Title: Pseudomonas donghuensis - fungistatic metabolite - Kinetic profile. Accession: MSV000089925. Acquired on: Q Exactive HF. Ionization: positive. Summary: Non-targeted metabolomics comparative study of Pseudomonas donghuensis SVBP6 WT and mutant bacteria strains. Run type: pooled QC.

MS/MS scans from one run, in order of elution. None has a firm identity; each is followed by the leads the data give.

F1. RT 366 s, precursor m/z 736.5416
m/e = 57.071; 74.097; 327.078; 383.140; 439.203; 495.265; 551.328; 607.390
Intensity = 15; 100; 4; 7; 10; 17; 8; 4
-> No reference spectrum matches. Tentative formulas, best first: C48H70N3O3+ (score 0.11, explains 81%). By mass alone: 74.097 C4H12N+.

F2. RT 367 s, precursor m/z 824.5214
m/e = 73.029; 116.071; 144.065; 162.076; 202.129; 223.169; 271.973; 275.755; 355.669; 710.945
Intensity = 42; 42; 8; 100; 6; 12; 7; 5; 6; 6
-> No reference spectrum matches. No formula scored well. By mass alone: 144.065 C6H10NO3+, 116.071 C5H10NO2+, 73.029 C3H5O2+.

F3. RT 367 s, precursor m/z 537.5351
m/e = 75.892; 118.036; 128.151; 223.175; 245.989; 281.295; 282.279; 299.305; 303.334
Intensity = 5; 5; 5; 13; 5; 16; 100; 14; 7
ann = -; -; -; -; -; C18H37N2+; C18H36NO+; C18H39N2O+; -
-> Likely N-[2-(hexadecanoylamino)ethyl]hexadecanamide, CCCCCCCCCCCCCCCC(=O)NCCNC(=O)CCCCCCCCCCCCCCC or a close isomer (C34H68N2O2, [M+H]+). Likely class: Fatty Acyls. Confidence 0.71.
Structure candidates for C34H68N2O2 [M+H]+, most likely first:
  71% N-[2-(hexadecanoylamino)ethyl]hexadecanamide, CCCCCCCCCCCCCCCC(=O)NCCNC(=O)CCCCCCCCCCCCCCC
  4% 2-hexyl-N-[2-(2-hexyldecanoylamino)ethyl]decanamide, CCCCCCCCC(CCCCCC)C(=O)NCCNC(=O)C(CCCCCC)CCCCCCCC
  25% none of these

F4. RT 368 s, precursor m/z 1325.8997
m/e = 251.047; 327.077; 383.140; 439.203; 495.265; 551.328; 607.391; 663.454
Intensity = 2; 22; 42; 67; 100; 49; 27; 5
ann = -; C18H16O4P+; C22H24O4P+; -; -; -; -; -
-> Likely Tris(2,4-di-tert-butylphenyl)phosphate, CC(C)(C)c1ccc(OP(=O)(Oc2ccc(C(C)(C)C)cc2C(C)(C)C)Oc2ccc(C(C)(C)C)cc2C(C)(C)C)c(C(C)(C)C)c1 (C42H63O4P, [2M+H]+). Likely class: Organic phosphoric acids and derivatives. Another ion of the same compound would help confirm this. Confidence 0.74.

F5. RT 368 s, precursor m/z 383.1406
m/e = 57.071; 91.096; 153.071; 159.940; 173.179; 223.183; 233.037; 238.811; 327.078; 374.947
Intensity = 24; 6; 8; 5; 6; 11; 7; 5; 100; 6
ann = C4H9+; -; C12H9+; -; -; -; C12H10O3P+; -; C18H16O4P+ loss of C4H8; -
-> [M+H]+ of C22H23O4P; a weak lead is (2-tert-butylphenyl) diphenyl phosphate, CC(C)(C)c1ccccc1OP(=O)(Oc1ccccc1)Oc1ccccc1 or something close to it. Confidence 0.51.
Structure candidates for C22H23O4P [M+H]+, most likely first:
  31% (2-tert-butylphenyl) diphenyl phosphate, CC(C)(C)c1ccccc1OP(=O)(Oc1ccccc1)Oc1ccccc1
  22% (4-tert-butylphenyl) diphenyl phosphate, CC(C)(C)c1ccc(OP(=O)(Oc2ccccc2)Oc2ccccc2)cc1
  47% none of these

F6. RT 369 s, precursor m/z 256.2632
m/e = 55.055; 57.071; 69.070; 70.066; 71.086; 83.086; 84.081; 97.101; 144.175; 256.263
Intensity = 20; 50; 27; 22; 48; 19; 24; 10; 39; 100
ann = C4H7+; C4H9+; C5H9+; C4H8N+; C5H11+; C6H11+; C5H10N+; C7H13+; C9H22N+; precursor
-> Likely formula C16H33NO ([M+H]+, ion C16H34NO+). Confidence 0.85.

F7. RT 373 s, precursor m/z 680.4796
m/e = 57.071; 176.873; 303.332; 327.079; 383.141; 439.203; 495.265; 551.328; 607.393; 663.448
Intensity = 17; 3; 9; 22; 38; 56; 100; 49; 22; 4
ann = C4H9+ from *C(C)(C)C; -; -; C18H16O4P+; C22H24O4P+; C26H32O4P+; C30H40O4P+; C34H48O4P+; C38H56O4P+ loss of C4H11N; -
-> Likely Tris(2,4-di-tert-butylphenyl)phosphate, CC(C)(C)c1ccc(OP(=O)(Oc2ccc(C(C)(C)C)cc2C(C)(C)C)Oc2ccc(C(C)(C)C)cc2C(C)(C)C)c(C(C)(C)C)c1 (C42H63O4P, [M+NH4]+). Likely class: Organic phosphoric acids and derivatives. Confidence 0.83.
Structure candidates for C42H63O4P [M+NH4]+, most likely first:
  83% Tris(2,4-di-tert-butylphenyl)phosphate, CC(C)(C)c1ccc(OP(=O)(Oc2ccc(C(C)(C)C)cc2C(C)(C)C)Oc2ccc(C(C)(C)C)cc2C(C)(C)C)c(C(C)(C)C)c1
  17% none of these

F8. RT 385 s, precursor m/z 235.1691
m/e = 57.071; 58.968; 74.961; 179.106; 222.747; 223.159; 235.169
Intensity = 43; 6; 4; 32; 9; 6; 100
ann = C4H9+; -; -; C11H15O2+ loss of C4H8; -; -; precursor
-> [M+H]+ of C15H22O2; a weak lead is 3,5-Ditert-butyl-4-hydroxybenzaldehyde, CC(C)(C)c1cc(C=O)cc(C(C)(C)C)c1O or something close to it. Confidence 0.50.
Structure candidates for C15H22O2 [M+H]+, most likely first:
  35% 3,5-Ditert-butyl-4-hydroxybenzaldehyde, CC(C)(C)c1cc(C=O)cc(C(C)(C)C)c1O
  13% 3,5-Di-tert-butylsalicylaldehyde, CC(C)(C)c1cc(C=O)c(O)c(C(C)(C)C)c1
  52% none of these

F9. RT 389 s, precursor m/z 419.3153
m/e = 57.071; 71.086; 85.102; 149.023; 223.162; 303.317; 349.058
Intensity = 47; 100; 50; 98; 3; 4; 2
ann = C4H9+; C5H11+; C6H13+; C8H5O3+; -; -; -
-> Likely formula C26H42O4 ([M+H]+, ion C26H43O4+). Likely class: Benzene and substituted derivatives. Confidence 0.98.
Structure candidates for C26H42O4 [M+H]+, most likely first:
  30% Diisononyl phthalate, CC(C)CCCCCCOC(=O)c1ccccc1C(=O)OCCCCCCC(C)C
  5% Bis(3,5,5-trimethylhexyl) phthalate, CC(CCOC(=O)c1ccccc1C(=O)OCCC(C)CC(C)(C)C)CC(C)(C)C
  3% bis(2,4-dimethylheptyl) benzene-1,2-dicarboxylate, CCCC(C)CC(C)COC(=O)c1ccccc1C(=O)OCC(C)CC(C)CCC
  62% none of these

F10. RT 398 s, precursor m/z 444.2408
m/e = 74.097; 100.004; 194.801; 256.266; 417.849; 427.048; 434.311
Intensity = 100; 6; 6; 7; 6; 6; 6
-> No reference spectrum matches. Tentative formulas, best first: C22H38NO6S+ (score 0.16, explains 40%). By mass alone: 74.097 C4H12N+.

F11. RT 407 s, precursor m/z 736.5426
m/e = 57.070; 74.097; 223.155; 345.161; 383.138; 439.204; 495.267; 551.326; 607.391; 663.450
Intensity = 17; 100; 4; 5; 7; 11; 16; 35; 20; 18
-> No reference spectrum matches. No formula scored well. By mass alone: 74.097 C4H12N+, 57.070 C4H9+.

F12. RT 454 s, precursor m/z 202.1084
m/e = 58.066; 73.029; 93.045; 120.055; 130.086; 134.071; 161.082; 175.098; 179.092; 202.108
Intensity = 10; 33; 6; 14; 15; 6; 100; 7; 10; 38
ann = C3H8N+; -; C5H5N2+; C6H6N3+ loss of C4H6N2; -; C7H8N3+ loss of C3H4N2; C8H9N4+ loss of C2H3N; C9H11N4+ loss of HCN; -; precursor
-> The ion is C10H12N5+. This scan alone may not settle the call. Confidence 0.97.

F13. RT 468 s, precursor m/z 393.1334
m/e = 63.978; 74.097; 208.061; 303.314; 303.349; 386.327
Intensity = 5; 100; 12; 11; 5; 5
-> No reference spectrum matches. No formula scored well. By mass alone: 74.097 C4H12N+.

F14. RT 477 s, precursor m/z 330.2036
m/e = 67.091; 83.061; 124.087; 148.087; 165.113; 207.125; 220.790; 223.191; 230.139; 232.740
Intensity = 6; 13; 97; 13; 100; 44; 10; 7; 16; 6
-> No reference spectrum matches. Tentative formulas, best first: C16H24N7O+ (score 0.19, explains 75%). By mass alone: 165.113 C8H13N4+, 124.087 C6H10N3+, 83.061 C4H7N2+.

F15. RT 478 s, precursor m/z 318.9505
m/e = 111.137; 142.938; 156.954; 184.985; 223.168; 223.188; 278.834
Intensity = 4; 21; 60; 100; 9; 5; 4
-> Likely inorganic or metal-containing ion. Confidence 0.80.

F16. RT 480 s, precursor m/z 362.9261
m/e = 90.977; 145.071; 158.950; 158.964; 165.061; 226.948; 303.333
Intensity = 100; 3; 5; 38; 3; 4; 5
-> Probably not a sample metabolite as such: salt cluster ion, C5H5O10Na6+. Confidence 0.94.

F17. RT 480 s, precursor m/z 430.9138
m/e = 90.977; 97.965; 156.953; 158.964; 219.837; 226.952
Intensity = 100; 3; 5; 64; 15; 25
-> Probably not a sample metabolite as such: salt cluster ion, C6H6O12Na7+. Confidence 0.84.

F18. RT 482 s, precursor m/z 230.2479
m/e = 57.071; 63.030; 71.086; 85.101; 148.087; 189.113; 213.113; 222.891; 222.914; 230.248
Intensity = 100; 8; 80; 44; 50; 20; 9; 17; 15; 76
ann = C4H9+; -; C5H11+; C6H13+; -; -; -; -; -; precursor
-> Ion formula probably C14H32NO+. This spectrum alone may not be enough to confirm it. Confidence 0.84.

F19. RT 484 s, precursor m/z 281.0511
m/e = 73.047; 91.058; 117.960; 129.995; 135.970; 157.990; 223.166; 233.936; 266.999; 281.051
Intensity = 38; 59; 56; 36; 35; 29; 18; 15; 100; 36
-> Likely siloxane background ion. This scan alone may not settle the call. Confidence 0.93.

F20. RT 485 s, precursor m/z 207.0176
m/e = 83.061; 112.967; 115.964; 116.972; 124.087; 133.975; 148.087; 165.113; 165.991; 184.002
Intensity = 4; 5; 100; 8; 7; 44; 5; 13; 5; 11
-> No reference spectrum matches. No formula scored well.

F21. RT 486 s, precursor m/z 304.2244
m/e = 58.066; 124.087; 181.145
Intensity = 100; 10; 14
ann = C3H8N+; C6H10N3+; C9H17N4+
-> Likely formula C15H25N7 ([M+H]+, ion C15H26N7+). Confidence 0.78.

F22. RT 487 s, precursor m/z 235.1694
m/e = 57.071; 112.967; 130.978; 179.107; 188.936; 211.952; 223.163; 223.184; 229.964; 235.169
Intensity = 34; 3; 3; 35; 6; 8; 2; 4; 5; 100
ann = C4H9+; -; -; C11H15O2+ loss of C4H8; -; -; -; -; -; precursor
-> [M+H]+ of C15H22O2; a weak lead is 3,5-Ditert-butyl-4-hydroxybenzaldehyde, CC(C)(C)c1cc(C=O)cc(C(C)(C)C)c1O or something close to it. Confidence 0.60.
Structure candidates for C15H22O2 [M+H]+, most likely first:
  39% 3,5-Ditert-butyl-4-hydroxybenzaldehyde, CC(C)(C)c1cc(C=O)cc(C(C)(C)C)c1O
  10% 3,5-Di-tert-butylsalicylaldehyde, CC(C)(C)c1cc(C=O)c(O)c(C(C)(C)C)c1
  51% none of these

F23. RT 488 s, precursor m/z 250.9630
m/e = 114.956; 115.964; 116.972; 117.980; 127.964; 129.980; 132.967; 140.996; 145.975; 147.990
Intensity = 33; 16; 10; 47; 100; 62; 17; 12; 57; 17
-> Likely inorganic or metal-containing ion. Confidence 0.80.

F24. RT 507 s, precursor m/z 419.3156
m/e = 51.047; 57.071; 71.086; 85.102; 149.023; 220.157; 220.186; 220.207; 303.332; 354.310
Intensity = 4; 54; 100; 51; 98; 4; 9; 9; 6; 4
ann = -; C4H9+; C5H11+; C6H13+; C8H5O3+; -; -; -; -; -
-> Likely formula C26H42O4 ([M+H]+, ion C26H43O4+). Likely class: Benzene and substituted derivatives. Confidence 0.97.
Structure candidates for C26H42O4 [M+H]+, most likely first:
  30% Diisononyl phthalate, CC(C)CCCCCCOC(=O)c1ccccc1C(=O)OCCCCCCC(C)C
  5% Bis(3,5,5-trimethylhexyl) phthalate, CC(CCOC(=O)c1ccccc1C(=O)OCCC(C)CC(C)(C)C)CC(C)(C)C
  3% bis(2,4-dimethylheptyl) benzene-1,2-dicarboxylate, CCCC(C)CC(C)COC(=O)c1ccccc1C(=O)OCC(C)CC(C)CCC
  62% none of these

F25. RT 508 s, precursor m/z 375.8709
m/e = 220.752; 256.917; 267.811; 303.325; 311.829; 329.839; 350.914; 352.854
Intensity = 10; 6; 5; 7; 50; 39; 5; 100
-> Likely inorganic or metal-containing ion. Confidence 0.80.

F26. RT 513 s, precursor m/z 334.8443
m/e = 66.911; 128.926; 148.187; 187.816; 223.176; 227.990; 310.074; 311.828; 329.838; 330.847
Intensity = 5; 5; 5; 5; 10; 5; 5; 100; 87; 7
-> Likely inorganic or metal-containing ion. Confidence 0.80.

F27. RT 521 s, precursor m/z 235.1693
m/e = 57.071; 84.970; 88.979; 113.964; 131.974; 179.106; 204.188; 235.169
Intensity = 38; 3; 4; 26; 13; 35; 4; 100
ann = C4H9+ from *C(C)(C)C; -; -; -; -; C11H15O2+ from *c1cc(C=O)cc(C(C)(C)C)c1O; -; precursor
-> Likely 3,5-Ditert-butyl-4-hydroxybenzaldehyde, CC(C)(C)c1cc(C=O)cc(C(C)(C)C)c1O (C15H22O2, [M+H]+). Confidence 0.81.
Structure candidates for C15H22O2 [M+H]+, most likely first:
  81% 3,5-Ditert-butyl-4-hydroxybenzaldehyde, CC(C)(C)c1cc(C=O)cc(C(C)(C)C)c1O
  9% 3,5-Di-tert-butylsalicylaldehyde, CC(C)(C)c1cc(C=O)c(O)c(C(C)(C)C)c1
  10% none of these

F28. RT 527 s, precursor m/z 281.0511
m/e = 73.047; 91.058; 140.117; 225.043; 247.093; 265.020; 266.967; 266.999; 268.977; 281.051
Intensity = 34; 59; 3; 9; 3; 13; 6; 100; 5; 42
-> Likely siloxane background ion. Confidence 0.95.

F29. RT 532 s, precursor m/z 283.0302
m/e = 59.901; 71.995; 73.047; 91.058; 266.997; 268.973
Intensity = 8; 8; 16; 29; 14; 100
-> Likely inorganic or metal-containing ion. Confidence 0.80.

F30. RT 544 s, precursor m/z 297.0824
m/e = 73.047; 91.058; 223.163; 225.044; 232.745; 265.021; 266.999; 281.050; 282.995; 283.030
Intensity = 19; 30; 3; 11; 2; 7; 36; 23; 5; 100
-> Probably not a sample metabolite as such: iron adduct ion, FeC10H25O4S+. Confidence 0.68.

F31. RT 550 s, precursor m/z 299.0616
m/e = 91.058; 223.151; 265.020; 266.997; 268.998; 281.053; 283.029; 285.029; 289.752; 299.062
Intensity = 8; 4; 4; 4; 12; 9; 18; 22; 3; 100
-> Likely metal adduct ion. Confidence 0.52.

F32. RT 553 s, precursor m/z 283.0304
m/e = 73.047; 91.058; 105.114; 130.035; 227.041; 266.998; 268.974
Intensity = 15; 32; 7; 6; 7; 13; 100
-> Likely inorganic or metal-containing ion. Confidence 0.80.

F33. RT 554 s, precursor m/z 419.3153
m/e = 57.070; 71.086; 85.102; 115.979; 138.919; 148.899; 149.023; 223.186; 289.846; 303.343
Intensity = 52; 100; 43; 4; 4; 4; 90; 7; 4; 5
ann = C4H9+; C5H11+; C6H13+; -; -; -; C8H5O3+; -; -; -
-> Likely formula C26H42O4 ([M+H]+, ion C26H43O4+). Likely class: Benzene and substituted derivatives. Confidence 0.97.
Structure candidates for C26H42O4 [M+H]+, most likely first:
  30% Diisononyl phthalate, CC(C)CCCCCCOC(=O)c1ccccc1C(=O)OCCCCCCC(C)C
  5% Bis(3,5,5-trimethylhexyl) phthalate, CC(CCOC(=O)c1ccccc1C(=O)OCCC(C)CC(C)(C)C)CC(C)(C)C
  3% bis(2,4-dimethylheptyl) benzene-1,2-dicarboxylate, CCCC(C)CC(C)COC(=O)c1ccccc1C(=O)OCC(C)CC(C)CCC
  62% none of these

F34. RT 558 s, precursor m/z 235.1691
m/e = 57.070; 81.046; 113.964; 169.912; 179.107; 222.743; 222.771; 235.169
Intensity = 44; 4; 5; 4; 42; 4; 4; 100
ann = C4H9+; -; -; -; C11H15O2+ loss of C4H8; -; -; precursor
-> Tentatively 3,5-Ditert-butyl-4-hydroxybenzaldehyde, CC(C)(C)c1cc(C=O)cc(C(C)(C)C)c1O (C15H22O2, [M+H]+). Confidence 0.53.
Structure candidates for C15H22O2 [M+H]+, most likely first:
  53% 3,5-Ditert-butyl-4-hydroxybenzaldehyde, CC(C)(C)c1cc(C=O)cc(C(C)(C)C)c1O
  9% 3,5-Di-tert-butylsalicylaldehyde, CC(C)(C)c1cc(C=O)c(O)c(C(C)(C)C)c1
  38% none of these
